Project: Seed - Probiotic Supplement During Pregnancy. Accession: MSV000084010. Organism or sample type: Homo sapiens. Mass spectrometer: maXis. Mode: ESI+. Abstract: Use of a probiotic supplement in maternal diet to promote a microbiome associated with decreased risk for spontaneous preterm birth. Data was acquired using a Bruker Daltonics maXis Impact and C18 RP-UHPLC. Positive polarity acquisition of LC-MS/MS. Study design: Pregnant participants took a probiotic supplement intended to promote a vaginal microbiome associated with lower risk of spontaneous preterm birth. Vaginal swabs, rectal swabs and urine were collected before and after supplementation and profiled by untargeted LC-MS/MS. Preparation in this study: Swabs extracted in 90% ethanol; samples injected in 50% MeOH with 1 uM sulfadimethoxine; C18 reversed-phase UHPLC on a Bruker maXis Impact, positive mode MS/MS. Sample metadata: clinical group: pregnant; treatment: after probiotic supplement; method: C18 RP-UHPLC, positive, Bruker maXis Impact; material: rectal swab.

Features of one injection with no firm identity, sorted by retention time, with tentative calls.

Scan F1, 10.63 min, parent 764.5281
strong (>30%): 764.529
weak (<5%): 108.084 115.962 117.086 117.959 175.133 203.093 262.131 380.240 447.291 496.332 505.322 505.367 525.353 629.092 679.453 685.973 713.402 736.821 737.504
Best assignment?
Best ion formula, uncertain: C43H75NO8P+. A better scan would help confirm this.

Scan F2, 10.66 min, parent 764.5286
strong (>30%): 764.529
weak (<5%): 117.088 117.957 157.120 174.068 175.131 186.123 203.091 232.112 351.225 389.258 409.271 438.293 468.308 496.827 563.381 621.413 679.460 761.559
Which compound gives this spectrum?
Best ion formula, uncertain: C43H75NO8P+. A better scan would help confirm this.
Peak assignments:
  764.529 C43H75NO8P+ precursor
  203.091 C9H15O5+
  175.131 C9H19O3+

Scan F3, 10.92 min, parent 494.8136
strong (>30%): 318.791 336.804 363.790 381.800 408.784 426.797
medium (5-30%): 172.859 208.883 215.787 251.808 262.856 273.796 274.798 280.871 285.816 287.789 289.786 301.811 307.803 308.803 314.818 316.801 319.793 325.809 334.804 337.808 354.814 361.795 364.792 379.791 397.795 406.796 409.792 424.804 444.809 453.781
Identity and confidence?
Reads as inorganic or metal-containing ion.

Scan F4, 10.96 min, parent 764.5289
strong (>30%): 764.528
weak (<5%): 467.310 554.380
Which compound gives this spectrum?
Best ion formula, uncertain: C43H75NO8P+.
Peak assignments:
  764.528 C43H75NO8P+ precursor
  467.310 C23H48O7P+

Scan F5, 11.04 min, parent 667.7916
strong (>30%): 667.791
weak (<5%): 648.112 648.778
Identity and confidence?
Reads as inorganic or metal-containing ion. A better scan would help confirm this.

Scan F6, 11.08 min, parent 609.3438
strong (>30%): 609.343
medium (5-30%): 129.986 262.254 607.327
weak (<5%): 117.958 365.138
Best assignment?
Best ion formula, uncertain: C34H50NaO8+. A better scan would help confirm this.

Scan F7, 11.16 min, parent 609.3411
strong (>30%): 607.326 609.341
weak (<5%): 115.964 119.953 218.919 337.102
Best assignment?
Best ion formula, uncertain: C34H50NaO8+.

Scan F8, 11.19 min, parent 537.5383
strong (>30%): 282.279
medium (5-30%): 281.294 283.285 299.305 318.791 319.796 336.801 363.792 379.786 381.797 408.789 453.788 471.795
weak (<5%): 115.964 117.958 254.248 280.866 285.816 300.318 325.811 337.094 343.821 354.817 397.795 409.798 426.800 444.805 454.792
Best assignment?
[M+H]+ of C34H68N2O2; a weak lead is N-[2-(hexadecanoylamino)ethyl]hexadecanamide, CCCCCCCCCCCCCCCC(=O)NCCNC(=O)CCCCCCCCCCCCCCC or something close to it.
Possible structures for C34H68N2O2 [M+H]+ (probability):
  N-[2-(hexadecanoylamino)ethyl]hexadecanamide, CCCCCCCCCCCCCCCC(=O)NCCNC(=O)CCCCCCCCCCCCCCC, p=0.64
  other, p=0.36
Peak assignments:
  299.305 C18H39N2O+
  282.279 C18H36NO+
  281.294 C18H37N2+
